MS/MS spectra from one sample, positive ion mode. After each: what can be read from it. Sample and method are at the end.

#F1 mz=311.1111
103.0388|23 (C4H7O3+);
192.0780|22;
197.0809|44 (C10H13O4+);
206.0574|27;
209.0831|13;
221.0806|100 (C12H13O4+);
222.0846|20;
223.0962|22 (C12H15O4+);
236.0675|42;
247.0999|16;
251.0909|32 (C13H15O5+);
275.0913|13 (C15H15O5+);
293.1064|12;
311.1143|22 (C15H19O7+ (precursor))
Call: The ion is C15H19O7+. This scan alone may not settle the call. Confidence 0.96. Eluted at 100 s.

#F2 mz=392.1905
71.0857|6 (C5H11+);
107.0490|11 (C7H7O+);
135.0803|6 (C9H11O+);
137.0598|9 (C8H9O2+);
149.0233|40 (C8H5O3+);
150.0267|7;
163.0751|39 (C10H11O2+);
164.0787|6;
167.0701|70 (C9H11O3+);
168.0735|8;
195.1016|37 (C11H15O3+);
213.1120|100 (C11H17O4+);
214.1153|15;
231.0650|6
Call: [M+NH4]+ of C17H26O9; a weak lead is Dihydrosyringin, COc1cc(CCCO)cc(OC)c1OC1OC(CO)C(O)C(O)C1O or something close to it. Likely class: Organooxygen compounds. Confidence 0.62. Eluted at 98 s.
Candidates for C17H26O9 [M+NH4]+, with the chance of each: Dihydrosyringin, COc1cc(CCCO)cc(OC)c1OC1OC(CO)C(O)C(O)C1O (0.62); something else (0.38)

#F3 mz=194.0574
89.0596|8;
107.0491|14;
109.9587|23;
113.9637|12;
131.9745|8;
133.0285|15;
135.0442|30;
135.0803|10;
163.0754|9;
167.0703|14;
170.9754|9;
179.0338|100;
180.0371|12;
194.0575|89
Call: Reads as calcium adduct ion (CaC5H13N3ONa+). Confidence 0.57. Eluted at 101 s.

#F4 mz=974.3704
87.0440|4 (C4H7O2+);
97.0283|6 (C5H5O2+);
115.0390|10 (C5H7O3+);
133.0496|6 (C5H9O4+);
153.0545|9 (C8H9O3+);
185.0809|100 (C9H13O4+);
186.0843|9;
194.0575|6;
197.0809|7 (C10H13O4+);
209.0807|20 (C11H13O4+);
227.0912|13 (C11H15O5+);
251.0907|4 (C13H15O5+);
263.0908|5 (C14H15O5+);
281.1011|14 (C14H17O6+)
Call: Tentative composition C40H64NO26+. Confidence 0.67. Eluted at 101 s.

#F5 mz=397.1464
167.0702|87 (C9H11O3+);
168.0735|4;
185.0420|5 (C6H10NaO5+);
234.0857|15;
235.0934|17 (C11H16NaO4+);
345.1323|7;
397.1464|100 (C17H26NaO9+ (precursor))
Call: [M+Na]+ of C17H26O9; a weak lead is Dihydrosyringin, COc1cc(CCCO)cc(OC)c1OC1OC(CO)C(O)C(O)C1O or something close to it. Confidence 0.51. Eluted at 99 s.
Candidates for C17H26O9 [M+Na]+, with the chance of each: Dihydrosyringin, COc1cc(CCCO)cc(OC)c1OC1OC(CO)C(O)C(O)C1O (0.41); something else (0.59)

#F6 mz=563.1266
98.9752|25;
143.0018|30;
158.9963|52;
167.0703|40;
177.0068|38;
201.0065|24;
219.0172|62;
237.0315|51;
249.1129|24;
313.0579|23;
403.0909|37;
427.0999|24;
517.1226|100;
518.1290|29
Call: Losses from the precursor: CH2O2 to 517.1226. Ranked ion formulas (unconfirmed): C19H33O15P2+ 0.09. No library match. Eluted at 100 s.

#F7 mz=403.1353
52.0648|2;
85.0289|3 (C4H5O2+);
97.0291|2 (C5H5O2+);
127.0406|3;
137.0606|2 (C8H9O2+);
147.0452|7 (C9H7O2+);
162.0685|6;
175.0404|4 (C10H7O3+);
185.0835|3;
207.0656|20 (C11H11O4+);
225.0790|8;
403.1359|100 (C19H24NaO8+ (precursor))
Call: Tentative composition C19H24NaO8+. This ion alone may not settle the call. Confidence 0.63. Eluted at 99 s.

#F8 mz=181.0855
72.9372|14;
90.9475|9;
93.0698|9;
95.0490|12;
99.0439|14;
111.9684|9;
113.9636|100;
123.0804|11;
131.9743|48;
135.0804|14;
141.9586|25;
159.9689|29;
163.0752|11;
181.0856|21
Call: Tentative composition C10H13O3+. Some main peaks are unassigned, so the spectrum may be mixed. Eluted at 101 s.

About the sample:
Sample origin: Homo sapiens
MS platform: Q Exactive
Preparation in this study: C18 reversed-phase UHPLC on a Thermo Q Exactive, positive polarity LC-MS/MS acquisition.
Method: C18 RP-UHPLC, positive mode, Q Exactive
Material: feces
Project: ONR HumanStudy
